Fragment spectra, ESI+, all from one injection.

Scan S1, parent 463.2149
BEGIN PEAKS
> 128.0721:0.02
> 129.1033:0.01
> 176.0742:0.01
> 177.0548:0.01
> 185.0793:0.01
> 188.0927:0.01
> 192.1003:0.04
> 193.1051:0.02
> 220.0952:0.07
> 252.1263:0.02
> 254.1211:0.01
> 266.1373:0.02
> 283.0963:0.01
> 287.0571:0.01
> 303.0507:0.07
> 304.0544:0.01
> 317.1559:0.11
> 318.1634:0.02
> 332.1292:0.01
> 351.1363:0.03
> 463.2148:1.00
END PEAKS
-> Losses from the precursor: C6H10O4 to 317.1559. Low-mass fragments fit 129.1033 C6H13N2O+. Elutes at 227 s.

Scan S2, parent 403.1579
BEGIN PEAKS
> 126.9995:0.06 "C3H4NaO4+"
> 197.1149:0.07 "C9H18NaO3+"
> 234.9931:0.04
> 299.1470:0.36 "C13H24NaO6+"
> 300.1467:0.07
> 317.1557:0.10 "C13H26NaO7+ loss of C3H2O3"
> 355.1197:0.05
> 359.1683:0.23 "C15H28NaO8+ loss of CO2"
> 360.1755:0.05
> 403.1594:1.00 "C16H28NaO10+ precursor"
END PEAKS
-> Ion C16H28NaO10+, likely [M+Na]+ of C16H28O10; structure open. This scan alone may not settle the call. Elutes at 240 s.

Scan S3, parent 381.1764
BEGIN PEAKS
> 69.0365:0.08
> 72.0821:0.04
> 73.0282:0.03
> 81.0351:0.11
> 85.0291:0.50 "C4H5O2+"
> 86.0319:0.03
> 87.0080:0.43 "C3H3O3+"
> 91.0405:0.06
> 97.0282:0.22 "C5H5O2+"
> 99.0453:0.07
> 105.0177:0.38 "C3H5O4+"
> 109.0290:0.50 "C6H5O2+"
> 115.1135:0.07
> 127.0388:1.00 "C6H7O3+"
> 128.0436:0.09
> 129.0188:0.12 "C5H5O4+"
> 133.0846:0.02
> 133.1238:0.07
> 145.0498:0.41 "C6H9O4+"
> 147.0278:0.12
> 148.0325:0.03
> 153.0162:0.04
> 156.1382:0.40
> 157.1360:0.03
> 159.0285:0.28 "C6H7O5+"
> 183.1491:0.63
> 184.1523:0.07
> 189.0403:0.16 "C7H9O6+"
> 213.0369:0.09
> 231.0508:0.21
> 232.0526:0.03
> 249.0583:0.04
> 287.0634:0.02
END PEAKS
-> Ion C16H29O10+, likely [M+H]+ of C16H28O10; structure open. Elutes at 246 s.

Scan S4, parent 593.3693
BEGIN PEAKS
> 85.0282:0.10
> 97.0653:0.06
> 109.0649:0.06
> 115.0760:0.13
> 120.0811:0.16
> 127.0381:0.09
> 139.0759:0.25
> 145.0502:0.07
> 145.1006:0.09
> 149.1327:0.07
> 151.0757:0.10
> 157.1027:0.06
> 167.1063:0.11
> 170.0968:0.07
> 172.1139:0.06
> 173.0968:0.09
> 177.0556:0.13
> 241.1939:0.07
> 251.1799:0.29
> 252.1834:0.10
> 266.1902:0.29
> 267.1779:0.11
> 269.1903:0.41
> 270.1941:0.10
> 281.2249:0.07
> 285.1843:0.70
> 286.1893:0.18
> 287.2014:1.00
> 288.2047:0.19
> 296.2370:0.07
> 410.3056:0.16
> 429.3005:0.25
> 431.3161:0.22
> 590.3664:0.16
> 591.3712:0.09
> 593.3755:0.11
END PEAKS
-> Losses from the precursor: C6H10O5 to 431.3161. Low-mass fragments fit 170.0968 C12H12N+, 149.1327 C11H17+, 145.1006 C11H13+, 120.0811 C8H10N+, 115.0760 C6H11O2+, 97.0653 C6H9O+, 85.0282 C4H5O2+. Elutes at 257 s.

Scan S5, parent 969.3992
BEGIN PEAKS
> 166.0860:0.09 "C9H12NO2+"
> 357.1427:0.11
> 359.1595:0.08 "C19H23N2O5+"
> 460.1885:0.11
> 480.2166:0.16
> 490.1980:0.21 "C27H28N3O6+"
> 491.2063:0.16
> 492.2113:0.62 "C27H30N3O6+"
> 493.2153:0.20
> 520.2080:0.48
> 521.2146:0.22
> 522.2231:1.00
> 523.2305:0.68
> 524.2379:0.33
> 611.2472:0.09
> 613.2653:0.53
> 614.2696:0.13
> 643.2770:0.44
> 644.2775:0.21
> 645.2903:0.87
> 646.2977:0.22
> 653.2548:0.19
> 654.2648:0.14
> 682.2633:0.20
> 683.2690:0.10
> 684.2764:0.60
> 685.2849:0.48
> 686.2869:0.21
> 775.3201:0.18
> 805.3301:0.46
> 806.3351:0.14
> 807.3423:0.31
> 808.3452:0.14
> 846.3315:0.10
> 967.3848:0.51
> 969.3860:0.13
END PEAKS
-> Ion C47H61N4O18+, likely [M+H]+ of C47H60N4O18; structure open. Class: Tetrapyrroles and derivatives. This scan alone may not settle the call. Elutes at 259 s.

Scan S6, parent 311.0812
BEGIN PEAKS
> 92.0499:0.16 "C6H6N+ from *c1ccc(N)cc1"
> 93.0545:0.02
> 108.0447:0.32 "C6H6NO+"
> 109.0468:0.02
> 110.0606:0.03
> 120.0563:0.01
> 124.0497:0.01
> 125.0582:0.03
> 126.0655:0.01
> 127.0500:0.03
> 140.0458:0.01
> 141.0527:0.05
> 149.0592:0.01
> 154.0611:0.12 "C6H8N3O2+ from *Nc1cc(OC)nc(OC)n1"
> 155.0683:0.08
> 156.0114:0.43 "C6H6NO2S+ from *S(=O)(=O)c1ccc(N)cc1"
> 156.0769:1.00 "C6H10N3O2+ from *Nc1cc(OC)nc(OC)n1"
> 157.0149:0.02
> 157.0800:0.06
> 158.0123:0.01
> 173.0592:0.07
> 218.0240:0.08 "C6H8N3O4S+ from *S(=O)(=O)Nc1cc(OC)nc(OC)n1"
> 230.0791:0.04
> 236.0330:0.02
> 245.1031:0.11 "C12H13N4O2+ loss of H2O2S"
> 246.1079:0.02
> 311.0810:0.21 "C12H15N4O4S+ precursor"
END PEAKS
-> [M+H]+ of C12H14N4O4S, probably Sulfadimethoxine, COc1cc(NS(=O)(=O)c2ccc(N)cc2)nc(OC)n1. Class: Benzene and substituted derivatives. Elutes at 261 s.
Structure candidates for C12H14N4O4S [M+H]+, most likely first: Sulfadimethoxine, COc1cc(NS(=O)(=O)c2ccc(N)cc2)nc(OC)n1 0.79; sulphamoprine, COc1cc(OC)nc(NS(=O)(=O)c2ccc(N)cc2)n1 0.09; Sulfadoxine, COc1ncnc(NS(=O)(=O)c2ccc(N)cc2)c1OC 0.05; other 0.07

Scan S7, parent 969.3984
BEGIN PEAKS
> 166.0866:0.05 "C9H12NO2+"
> 309.1235:0.01
> 327.1342:0.11 "C18H19N2O4+"
> 328.1380:0.02
> 359.1610:0.03
> 369.1455:0.06 "C20H21N2O5+"
> 370.1502:0.02
> 371.1606:0.05 "C20H23N2O5+"
> 432.1923:0.04
> 448.1875:0.15 "C25H26N3O5+"
> 449.1907:0.04
> 460.1876:0.23 "C26H26N3O5+"
> 461.1906:0.07
> 462.1949:0.01
> 480.2138:0.62 "C26H30N3O6+"
> 481.2172:0.19
> 482.2197:0.03
> 492.2138:1.00 "C27H30N3O6+"
> 493.2170:0.30
> 494.2202:0.05
> 523.2310:0.02
> 524.2388:0.03
> 595.2544:0.03
> 613.2662:0.50
> 614.2698:0.20
> 615.2730:0.04
> 627.2813:0.05
> 628.2845:0.02
> 645.2926:0.99 "C35H41N4O8+"
> 646.2955:0.43
> 647.2983:0.10
> 654.2655:0.02
> 775.3192:0.05
> 776.3229:0.02
> 807.3455:0.10 "C41H51N4O13+"
> 808.3490:0.05
END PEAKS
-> Ion C47H61N4O18+, likely [M+H]+ of C47H60N4O18; structure open. Class: Tetrapyrroles and derivatives. This scan alone may not settle the call. Elutes at 264 s.

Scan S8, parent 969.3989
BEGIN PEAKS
> 138.0916:0.02
> 166.0866:0.06 "C9H12NO2+"
> 309.1237:0.02
> 327.1347:0.14 "C18H19N2O4+"
> 328.1375:0.03
> 359.1613:0.05 "C19H23N2O5+"
> 369.1451:0.08 "C20H21N2O5+"
> 370.1497:0.02
> 371.1604:0.07 "C20H23N2O5+"
> 372.1635:0.01
> 432.1929:0.04 "C25H26N3O4+"
> 448.1873:0.16 "C25H26N3O5+"
> 449.1913:0.04
> 460.1877:0.22 "C26H26N3O5+"
> 461.1908:0.06
> 480.2138:0.61 "C26H30N3O6+"
> 481.2169:0.18
> 482.2200:0.03
> 492.2139:1.00 "C27H30N3O6+"
> 493.2171:0.30
> 494.2193:0.05
> 523.2310:0.02
> 524.2390:0.04
> 595.2559:0.02
> 613.2666:0.36
> 614.2696:0.14
> 615.2727:0.03
> 627.2822:0.05
> 628.2847:0.02
> 645.2927:0.68 "C35H41N4O8+"
> 646.2961:0.29
> 647.2986:0.06
> 654.2678:0.02
> 775.3183:0.03
> 807.3449:0.05 "C41H51N4O13+"
> 808.3483:0.03
END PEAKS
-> Ion C47H61N4O18+, likely [M+H]+ of C47H60N4O18; structure open. Class: Tetrapyrroles and derivatives. Elutes at 266 s.
Structure candidates for C47H60N4O18 [M+H]+, most likely first: C=CC1=C(C)C(Cc2[nH]c(C3c4[nH]c(Cc5[nH]c(C=O)c(C)c5CCOC5OC(COC6OC(CO)C(O)C(O)C6O)C(O)C(O)C5O)c(C)c4C(=O)C3C(=O)OC)c(CCC(=O)O)c2C)NC1=O (in silico) 0.04; C=CC1=C(C)C(Cc2[nH]c(C3c4[nH]c(Cc5[nH]c(C=O)c(C)c5CCOC5OC(CO)C(O)C(O)C5OC5OC(CO)C(O)C(O)C5O)c(C)c4C(=O)C3C(=O)OC)c(CCC(=O)O)c2C)NC1=O (in silico) 0.03; C=CC1=C(C)C(Cc2[nH]c(C3c4[nH]c(Cc5[nH]c(C=O)c(C)c5CCOC5OC(CO)C(O)C(O)C5O)c(C)c4C(=O)C3C(=O)OC)c(CCC(=O)OC3OC(CO)C(O)C(O)C3O)c2C)NC1=O (in silico) 0.03; other 0.90

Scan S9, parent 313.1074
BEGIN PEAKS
> 89.0399:0.03
> 105.0338:0.04 "C7H5O+"
> 107.0490:0.02
> 117.0336:0.20 "C8H5O+"
> 118.0369:0.01
> 134.0369:0.02
> 135.0421:0.01
> 137.0610:0.01
> 145.0283:0.87 "C9H5O2+"
> 145.0648:0.04
> 146.0319:0.10
> 149.0600:0.36 "C9H9O2+"
> 150.0633:0.02
> 155.0583:0.02
> 177.0544:1.00 "C10H9O3+"
> 178.0576:0.07
END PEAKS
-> Ion C18H17O5+, likely [M+H]+ of C18H16O5; structure open. Elutes at 274 s.
Structure candidates, most likely first: phenacyl 3-(4-hydroxy-3-methoxyphenyl)prop-2-enoate, COc1cc(C=CC(=O)OCC(=O)c2ccccc2)ccc1O as [M+H]+ 0.17; 2-Feruloyl-1-(4-Hydroxyphenyl)-1,2-ethanediol, COc1cc(C=CC(=O)OCC(O)c2ccc(O)cc2)ccc1O as [M+H-H2O]+ 0.09; other 0.74

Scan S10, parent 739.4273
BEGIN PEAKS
> 85.0286:0.03
> 95.0850:0.03
> 97.0663:0.04
> 109.0289:0.04
> 109.0644:0.03
> 109.0993:0.06
> 115.0755:0.07 "C6H11O2+"
> 121.1031:0.05
> 127.0400:0.10 "C6H7O3+"
> 133.0989:0.05
> 145.0499:0.13 "C6H9O4+"
> 147.1207:0.04
> 157.1013:0.17 "C12H13+"
> 159.1184:0.08
> 167.1054:0.10
> 173.1297:0.04
> 197.1330:0.03
> 244.1332:0.03
> 251.1792:0.03
> 253.1952:1.00 "C19H25+"
> 254.2002:0.27
> 255.2102:0.12 "C19H27+"
> 271.2055:0.30 "C19H27O+"
> 272.2064:0.04
> 283.2431:0.07 "C21H31+"
> 379.3023:0.06 "C27H39O+"
> 397.3080:0.04 "C27H41O2+"
> 415.2476:0.03
> 433.2567:0.43 "C25H37O6+"
> 434.2617:0.15
> 435.2713:0.06
> 559.3717:0.03
> 577.3740:0.39 "C33H53O8+"
> 578.3762:0.15
> 579.3834:0.06
> 739.4274:0.15 "C39H63O13+ precursor"
END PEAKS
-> Tentatively CC(CCC1(O)OC2CC3C4CC=C5CC(OC6OC(CO)C(O)C(O)C6O)CCC5(C)C4CCC3(C)C2C1C)COC1OC(CO)C(O)C(O)C1O or a related isomer (C39H64O14, [M+H-H2O]+). Class: Steroids and steroid derivatives. Elutes at 279 s.
Structure candidates, most likely first: CC(CCC1(O)OC2CC3C4CC=C5CC(OC6OC(CO)C(O)C(O)C6O)CCC5(C)C4CCC3(C)C2C1C)COC1OC(CO)C(O)C(O)C1O as [M+H-H2O]+ 0.13; Funkioside C, CC1CCC2(OC1)OC1CC3C4CC=C5CC(OC6OC(CO)C(OC7OC(CO)C(O)C(O)C7O)C(O)C6O)CCC5(C)C4CCC3(C)C1C2C as [M+H]+ 0.13; Melongoside F, CC1CCC2(OC1)OC1CC3C4CC=C5CC(OC6OC(CO)C(O)C(O)C6OC6OC(CO)C(O)C(O)C6O)CCC5(C)C4CCC3(C)C1C2C as [M+H]+ 0.07; CC1CCC2(OC1)OC1CC3C4CC=C5CC(OC6OC(CO)C(O)C(OC7OC(CO)C(O)C(O)C7O)C6O)CCC5(C)C4CCC3(C)C1C2C as [M+H]+ 0.04; other 0.63

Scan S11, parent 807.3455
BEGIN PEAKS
> 138.0920:0.05 "C8H12NO+"
> 166.0846:0.22
> 309.1243:0.14 "C18H17N2O3+"
> 327.1359:0.54 "C18H19N2O4+"
> 328.1400:0.13
> 337.1203:0.04
> 338.1259:0.04
> 339.1297:0.04
> 341.1501:0.04 "C19H21N2O4+"
> 359.1600:0.21 "C19H23N2O5+"
> 360.1637:0.04
> 369.1462:0.28 "C20H21N2O5+"
> 370.1510:0.09
> 371.1606:0.32 "C20H23N2O5+"
> 432.1982:0.10
> 433.1955:0.05
> 448.1870:0.39 "C25H26N3O5+"
> 449.1866:0.09
> 460.1882:0.28
> 461.1911:0.11
> 474.2039:0.04
> 480.2139:0.85 "C26H30N3O6+"
> 481.2185:0.23
> 482.2272:0.04
> 492.1506:0.04
> 492.2136:1.00 "C27H30N3O6+"
> 493.2179:0.32
> 494.2165:0.05
> 523.2155:0.04
> 524.2361:0.07
> 595.2589:0.04
> 613.2643:0.29
> 614.2699:0.15 "C31H40N3O10+"
> 627.2780:0.05
> 645.2912:0.23
> 646.2961:0.15 "C32H44N3O11+"
END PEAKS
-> Tentatively C=CC1=C(C)C(Cc2[nH]c(C3c4[nH]c(Cc5[nH]c(C=O)c(C)c5CCOC5OC(CO)C(O)C(O)C5O)c(C)c4C(=O)C3C(=O)OC)c(CCC(=O)O)c2C)NC1=O or a related isomer (C41H50N4O13, [M+H]+). Class: Tetrapyrroles and derivatives. Elutes at 291 s.
Structure candidates for C41H50N4O13 [M+H]+, most likely first: C=CC1=C(C)C(Cc2[nH]c(C3c4[nH]c(Cc5[nH]c(C=O)c(C)c5CCOC5OC(CO)C(O)C(O)C5O)c(C)c4C(=O)C3C(=O)OC)c(CCC(=O)O)c2C)NC1=O 0.56; other 0.44

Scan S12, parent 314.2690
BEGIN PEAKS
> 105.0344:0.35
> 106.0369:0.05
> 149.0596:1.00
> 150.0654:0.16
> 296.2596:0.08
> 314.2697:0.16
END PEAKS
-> Best ion formula, uncertain: C18H36NO3+. Elutes at 351 s.

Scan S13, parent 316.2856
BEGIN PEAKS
> 105.0333:0.13
> 149.0591:0.49
> 150.0652:0.11
> 212.2369:0.07 "C14H30N+"
> 226.2530:0.02
> 236.2398:0.04
> 238.2538:0.07 "C16H32N+ loss of C2H6O3"
> 242.2486:0.05 "C15H32NO+ loss of C3H6O2"
> 250.2537:0.29 "C17H32N+ loss of CH6O3"
> 251.2548:0.08
> 254.2537:0.03
> 262.2509:0.07
> 263.2548:0.03
> 280.2634:0.14 "C18H34NO+ loss of 2 H2O"
> 298.2749:0.58 "C18H36NO2+ loss of H2O"
> 299.2758:0.12
> 314.2718:0.03
> 316.2859:1.00 "C18H38NO3+ precursor"
END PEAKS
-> Ion C18H38NO3+, likely [M+H]+ of C18H37NO3; structure open. Class: Pyrrolidines. Elutes at 361 s.
Structure candidates for C18H37NO3 [M+H]+, most likely first: 2-(hydroxymethyl)-5-tridecylpyrrolidine-3,4-diol, CCCCCCCCCCCCCC1NC(CO)C(O)C1O 0.26; 2-tridecylpiperidine-3,4,5-triol, CCCCCCCCCCCCCC1NCC(O)C(O)C1O 0.16; other 0.58

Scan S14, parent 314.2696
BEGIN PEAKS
> 72.0461:0.16
> 81.0694:0.06 "C6H9+"
> 93.0701:0.05 "C7H9+"
> 95.0864:0.17 "C7H11+"
> 105.0343:0.37 "C7H5O+"
> 109.1021:0.15 "C8H13+"
> 119.0866:0.04
> 123.1190:0.05
> 149.0589:1.00
> 150.0626:0.09
> 211.2066:0.07 "C14H27O+"
> 243.2339:0.04
> 250.2531:0.09 "C17H32N+ loss of CH2O2 + H2O"
> 251.2382:0.05 "C17H31O+ loss of CH5NO2"
> 253.2164:0.10 "C16H29O2+ loss of C2H7NO"
> 266.2474:0.30 "C17H32NO+ loss of CH4O2"
> 267.2526:0.05
> 268.2652:0.22 "C17H34NO+ loss of CH2O2"
> 269.2684:0.03
> 278.2470:0.06 "C18H32NO+ loss of 2 H2O"
> 279.2330:0.24 "C18H31O2+ loss of H2O + NH3"
> 280.2485:0.04
> 296.2600:0.64 "C18H34NO2+ loss of H2O"
> 297.2664:0.10
> 298.2725:0.04
> 314.2691:0.14 "C18H36NO3+ precursor"
END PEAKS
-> Ion formula C18H36NO3+; adduct and structure open. Elutes at 367 s.

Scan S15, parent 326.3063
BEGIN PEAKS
> 62.0608:0.08 "C2H8NO+"
> 69.0709:0.10 "C5H9+"
> 79.0542:0.04 "C6H7+"
> 81.0702:0.12 "C6H9+"
> 83.0866:0.18 "C6H11+"
> 91.0538:0.03
> 93.0715:0.18
> 95.0860:0.26 "C7H11+"
> 97.0700:0.03
> 97.1011:0.11 "C7H13+"
> 98.0615:0.04
> 107.0870:0.12
> 109.1022:0.18 "C8H13+"
> 110.1033:0.03
> 111.0805:0.04 "C7H11O+"
> 111.1169:0.10 "C8H15+"
> 121.1014:0.30 "C9H13+"
> 123.1175:0.07 "C9H15+"
> 135.1174:0.22 "C10H15+"
> 139.1120:0.05 "C9H15O+"
> 149.1326:0.16 "C11H17+"
> 151.1478:0.04
> 153.1307:0.03
> 163.1447:0.03
> 247.2414:0.08 "C18H31+ loss of C2H9NO2"
> 265.2543:0.03
> 308.2960:1.00 "C20H38NO+ loss of H2O"
> 309.2806:0.71 "C20H37O2+ loss of NH3"
> 310.2807:0.10
> 311.2894:0.03
> 326.3048:0.18 "C20H40NO2+ precursor"
END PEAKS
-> A weak lead: NAE 18:1, C20H39NO2, [M+H]+. Elutes at 490 s.

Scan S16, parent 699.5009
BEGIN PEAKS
> 81.0708:0.05 "C6H9+"
> 95.0857:0.06 "C7H11+"
> 97.1043:0.06
> 109.1012:0.07 "C8H13+"
> 121.1023:0.06 "C9H13+"
> 183.0414:0.15 "C5H12O5P+"
> 239.2356:0.11 "C16H31O+"
> 261.2229:0.06 "C18H29O+"
> 313.2761:0.19
> 317.2495:0.06 "C21H33O2+"
> 573.4887:1.00 "C37H65O4+"
> 574.4907:0.44
> 575.5046:0.49 "C37H67O4+"
> 576.5057:0.12
> 599.4994:0.04
END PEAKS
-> Tentatively CCC=CCC=CCC=CCCCCCCCC(=O)OC(COC(=O)CCCCCCCCCCCCCCC)COP(=O)(O)OCC or a related isomer (C39H71O8P, [M+H]+). Class: Glycerophospholipids. Elutes at 496 s.
Structure candidates for C39H71O8P [M+H]+, most likely first: CCC=CCC=CCC=CCCCCCCCC(=O)OC(COC(=O)CCCCCCCCCCCCCCC)COP(=O)(O)OCC 0.67; CCC=CCC=CCC=CCCCCCCCC(=O)OCC(COP(=O)(O)OCC)OC(=O)CCCCCCCCCCCCCCC (in silico) 0.04; other 0.29

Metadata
Source given for the study: food metagenome
Acquired on: maXis
Material: raw green onion
Method: dilution 1x
Dataset: GFOP - subsets - Qemistree
MassIVE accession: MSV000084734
